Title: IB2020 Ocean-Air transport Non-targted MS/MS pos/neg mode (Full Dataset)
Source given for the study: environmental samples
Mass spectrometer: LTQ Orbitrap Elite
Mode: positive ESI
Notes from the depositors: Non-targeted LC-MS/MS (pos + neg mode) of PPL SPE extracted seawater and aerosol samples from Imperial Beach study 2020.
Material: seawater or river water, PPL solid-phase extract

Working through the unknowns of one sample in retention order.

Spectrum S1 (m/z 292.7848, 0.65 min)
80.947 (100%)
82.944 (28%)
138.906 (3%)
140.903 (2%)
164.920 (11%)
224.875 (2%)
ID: Reads as inorganic or metal-containing ion.

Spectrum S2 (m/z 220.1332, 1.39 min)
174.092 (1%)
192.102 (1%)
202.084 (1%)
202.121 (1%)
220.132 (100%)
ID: Best ion formula, uncertain: C13H18NO2+.

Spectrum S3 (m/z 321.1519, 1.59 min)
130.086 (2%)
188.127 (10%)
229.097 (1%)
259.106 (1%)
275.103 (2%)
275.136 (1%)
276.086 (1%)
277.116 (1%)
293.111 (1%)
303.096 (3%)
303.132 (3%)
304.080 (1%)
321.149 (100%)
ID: Composition C12H26NaO8+; not identified further. This ion alone may not settle the call.

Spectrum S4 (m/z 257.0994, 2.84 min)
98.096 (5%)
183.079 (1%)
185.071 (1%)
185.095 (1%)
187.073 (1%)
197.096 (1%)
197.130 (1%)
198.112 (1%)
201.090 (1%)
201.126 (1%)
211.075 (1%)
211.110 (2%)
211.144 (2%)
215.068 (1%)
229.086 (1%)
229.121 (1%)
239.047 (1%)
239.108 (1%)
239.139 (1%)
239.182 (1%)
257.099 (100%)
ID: Composition C10H18NaO6+; not identified further. This ion alone may not settle the call.

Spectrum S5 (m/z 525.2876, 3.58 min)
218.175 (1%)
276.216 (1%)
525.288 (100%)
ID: Composition C22H46NaO12+; not identified further. This ion alone may not settle the call.

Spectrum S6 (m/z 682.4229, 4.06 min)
87.043 (9%) "C4H7O2+"
89.059 (69%) "C4H9O2+"
99.044 (3%)
101.059 (9%) "C5H9O2+"
107.070 (5%) "C4H11O3+"
127.074 (2%)
131.069 (4%)
133.085 (100%)
145.086 (8%) "C7H13O3+"
151.096 (3%)
171.101 (3%)
175.096 (2%)
177.111 (21%) "C8H17O4+"
221.139 (2%)
239.148 (3%)
ID: C29H64NO16+; most likely C29H60O16 as [M+NH4]+. No structure assigned.
Chance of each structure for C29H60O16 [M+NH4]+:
- OCCOCCOCCOCCOCCOCCOCCOCC(O)COCCOCCOCCOCCOCCOCCO (in silico), p=0.09
- COC(O)COCCOCCOCCOCCOCCOCCOCCOCCOCCOCCOCCOCCOCCO, p=0.05
- OCCOCCOCCOCCOCCOCCOCC(O)CC(O)COCCOCCOCCOCCOCCOCCO (in silico), p=0.03
- none of these, p=0.83

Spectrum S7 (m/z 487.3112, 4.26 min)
70.997 (13%)
89.059 (100%) "C4H9O2+"
99.044 (19%) "C5H7O2+"
101.059 (58%) "C5H9O2+"
103.074 (25%) "C5H11O2+"
107.069 (18%) "C4H11O3+"
126.090 (21%)
133.000 (13%)
133.085 (74%)
144.909 (11%)
145.085 (54%) "C7H13O3+"
147.101 (19%) "C7H15O3+"
160.857 (11%)
264.281 (13%)
270.132 (11%)
285.185 (13%)
315.882 (11%)
423.187 (12%)
469.148 (27%)
469.216 (20%)
ID: C22H47O11+; most likely C22H46O11 as [M+H]+. No structure assigned.
Chance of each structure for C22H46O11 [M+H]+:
- COCCOCCOCCOCCOCCOCCOCCOCCOCCOCCOC, p=0.49
- none of these, p=0.51

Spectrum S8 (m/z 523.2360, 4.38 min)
465.229 (6%) "C19H38NaO11+ loss of C2H2O2"
466.232 (3%)
523.233 (100%) "C21H40NaO13+ (precursor)"
ID: Best ion formula, uncertain: C21H40NaO13+.
Chance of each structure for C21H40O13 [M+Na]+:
- COC(=O)COCCOCCOCCOCCOCCOCCOCCOCCOCC(=O)O, p=0.46
- none of these, p=0.54

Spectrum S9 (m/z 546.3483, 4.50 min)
66.961 (3%)
78.063 (2%)
82.969 (3%)
87.044 (100%) "C4H7O2+"
89.059 (32%) "C4H9O2+"
103.038 (5%) "C4H7O3+"
126.125 (3%)
131.033 (20%) "C5H7O4+"
131.069 (7%) "C6H11O3+"
133.085 (39%)
146.961 (3%)
152.143 (3%)
172.217 (3%)
177.111 (7%) "C8H17O4+"
194.826 (2%)
219.121 (6%) "C10H19O5+"
264.212 (3%)
362.259 (3%)
378.010 (3%)
453.803 (3%)
518.027 (3%)
ID: C24H52NO12+; most likely C24H48O12 as [M+NH4]+. No structure assigned.
Chance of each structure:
- C=COCCOCCOCCOCCOCCOCCOCCOCCOCCOCCOCCO as [M+NH4]+, p=0.28
- NCCOCCOCCOCCOCCOCCOCCOCCOCCOCCOCCOCCO as [M+H]+, p=0.19
- CCOCCOCCOCCOCCOCCOCCOCCOCCOCCOCCOC(C)=O as [M+NH4]+, p=0.08
- OCCOCCOCCOCCOCCOCCNCCOCCOCCOCCOCCOCCO as [M+H]+, p=0.04
- none of these, p=0.41

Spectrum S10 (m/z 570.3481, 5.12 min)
87.043 (5%) "C4H7O2+"
89.059 (69%) "C4H9O2+"
107.069 (5%) "C4H11O3+"
111.043 (8%) "C6H7O2+"
117.092 (3%)
124.074 (3%)
131.070 (3%)
133.085 (100%)
153.090 (4%) "C9H13O2+"
155.069 (6%) "C8H11O3+"
165.090 (3%)
174.075 (3%)
177.112 (27%) "C8H17O4+"
183.100 (7%) "C10H15O3+"
183.148 (3%)
184.073 (23%) "C9H12O4+•"
199.096 (3%)
221.136 (5%)
244.189 (3%)
305.156 (3%)
320.241 (7%) "C16H34NO5+"
327.198 (7%)
371.223 (5%)
378.284 (11%) "C19H40NO6+"
415.250 (6%)
436.324 (14%) "C22H46NO7+"
538.974 (3%)
552.231 (5%)
ID: Best ion formula, uncertain: C26H52NO12+.

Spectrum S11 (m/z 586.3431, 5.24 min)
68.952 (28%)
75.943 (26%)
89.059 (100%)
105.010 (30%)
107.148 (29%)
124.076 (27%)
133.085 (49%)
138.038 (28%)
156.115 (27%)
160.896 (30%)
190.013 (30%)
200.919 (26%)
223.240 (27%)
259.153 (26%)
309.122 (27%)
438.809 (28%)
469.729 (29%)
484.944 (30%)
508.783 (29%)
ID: Best ion formula, uncertain: C26H52NO13+.

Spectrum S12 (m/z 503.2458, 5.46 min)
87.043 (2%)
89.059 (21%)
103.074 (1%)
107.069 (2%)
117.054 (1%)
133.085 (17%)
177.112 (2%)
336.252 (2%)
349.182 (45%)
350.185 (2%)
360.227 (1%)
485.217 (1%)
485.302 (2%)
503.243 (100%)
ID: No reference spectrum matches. No formula scored well. By mass alone: 89.059 C4H9O2+.

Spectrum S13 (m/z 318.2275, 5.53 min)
70.065 (8%) "C4H8N+"
88.075 (68%) "C4H10NO+"
89.059 (7%) "C4H9O2+"
106.086 (100%) "C4H12NO2+"
149.097 (6%)
163.148 (12%) "C12H19+"
191.107 (8%)
202.126 (9%)
248.129 (14%)
254.158 (6%)
255.139 (5%)
257.174 (60%) "C14H25O4+ loss of C2H7NO"
258.110 (23%)
258.131 (6%)
272.130 (15%)
272.166 (14%)
282.152 (8%)
282.206 (6%)
286.108 (12%)
290.087 (6%)
290.175 (6%)
300.035 (6%)
300.129 (27%)
300.165 (28%)
300.217 (84%) "C16H30NO4+ loss of H2O"
300.253 (8%)
301.146 (6%)
301.182 (7%)
ID: Best ion formula, uncertain: C16H32NO5+. This ion alone may not settle the call.

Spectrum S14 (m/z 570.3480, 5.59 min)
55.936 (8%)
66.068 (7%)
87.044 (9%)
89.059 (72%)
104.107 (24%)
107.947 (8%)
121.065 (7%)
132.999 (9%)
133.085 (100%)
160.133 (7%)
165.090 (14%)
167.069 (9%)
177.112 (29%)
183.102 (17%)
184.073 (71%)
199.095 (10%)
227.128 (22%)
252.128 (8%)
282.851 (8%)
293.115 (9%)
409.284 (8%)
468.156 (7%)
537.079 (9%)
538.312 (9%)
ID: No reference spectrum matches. No formula scored well. By mass alone: 165.090 C10H13O2+, 160.133 C8H18NO2+, 121.065 C8H9O+, 104.107 C5H14NO+, 89.059 C4H9O2+, 87.044 C4H7O2+.

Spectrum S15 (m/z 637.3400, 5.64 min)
87.043 (1%) "C4H7O2+"
89.059 (1%) "C4H9O2+"
133.085 (2%)
137.059 (3%) "C8H9O2+"
205.085 (1%) "C12H13O3+"
223.096 (5%) "C12H15O4+"
637.338 (100%) "C28H54NaO14+ (precursor)"
ID: C28H54NaO14+; most likely C28H54O14 as [M+Na]+. No structure assigned. This ion alone may not settle the call.

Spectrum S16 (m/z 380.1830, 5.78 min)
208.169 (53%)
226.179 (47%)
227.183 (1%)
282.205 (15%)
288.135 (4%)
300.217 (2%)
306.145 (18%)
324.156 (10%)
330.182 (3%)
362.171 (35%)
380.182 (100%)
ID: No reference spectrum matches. Tentative formulas, best first: C16H31NO7P+ (84% of fragment height); C21H27NNaO4+ (73% of fragment height). If right, neutral C16H30NO7P, [M+H]+. Under C16H31NO7P+: fragments: 362.171 C16H29NO6P+, 324.156 C13H27NO6P+, 306.145 C13H25NO5P+, 288.135 C13H23NO4P+, 282.205 C16H28NO3+, 226.179 C13H24NO2+, 208.169 C13H22NO+. Precursor loses H2O to 362.171, H3PO4 to 282.205.

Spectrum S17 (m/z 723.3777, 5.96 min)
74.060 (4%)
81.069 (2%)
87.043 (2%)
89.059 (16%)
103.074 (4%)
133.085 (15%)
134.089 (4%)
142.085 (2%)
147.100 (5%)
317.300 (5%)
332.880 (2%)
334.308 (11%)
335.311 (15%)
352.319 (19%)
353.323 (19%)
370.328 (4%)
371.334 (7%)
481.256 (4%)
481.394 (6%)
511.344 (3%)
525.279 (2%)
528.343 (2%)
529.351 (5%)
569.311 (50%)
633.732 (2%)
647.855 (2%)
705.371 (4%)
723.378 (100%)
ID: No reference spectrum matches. No formula scored well. By mass alone: 89.059 C4H9O2+, 74.060 C3H8NO+.

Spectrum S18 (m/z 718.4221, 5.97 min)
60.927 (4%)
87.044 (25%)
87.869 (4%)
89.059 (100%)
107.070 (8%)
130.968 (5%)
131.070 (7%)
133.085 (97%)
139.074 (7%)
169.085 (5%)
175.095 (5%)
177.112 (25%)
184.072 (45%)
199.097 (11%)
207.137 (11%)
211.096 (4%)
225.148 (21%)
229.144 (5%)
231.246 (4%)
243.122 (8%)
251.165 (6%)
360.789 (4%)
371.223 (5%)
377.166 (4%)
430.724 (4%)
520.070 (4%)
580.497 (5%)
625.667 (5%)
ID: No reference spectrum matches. No formula scored well. By mass alone: 169.085 C9H13O3+, 107.070 C4H11O3+, 89.059 C4H9O2+, 87.044 C4H7O2+.

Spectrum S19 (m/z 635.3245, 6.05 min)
71.935 (1%)
87.043 (6%) "C4H7O2+"
89.059 (39%) "C4H9O2+"
107.070 (1%)
109.064 (2%)
112.129 (2%)
122.158 (2%)
131.070 (3%)
133.085 (28%)
137.059 (2%)
137.859 (1%)
177.054 (8%) "C10H9O3+"
177.112 (4%) "C8H17O4+"
199.146 (1%)
283.096 (2%)
297.111 (1%)
308.068 (3%)
325.104 (5%)
343.117 (2%)
349.181 (2%)
351.085 (8%)
369.130 (2%)
371.112 (3%)
391.933 (1%)
433.203 (3%) "C18H34NaO10+"
481.260 (66%) "C20H42NaO11+"
482.264 (2%)
635.321 (100%) "C28H52NaO14+ (precursor)"
ID: Best ion formula, uncertain: C28H52NaO14+. This ion alone may not settle the call.
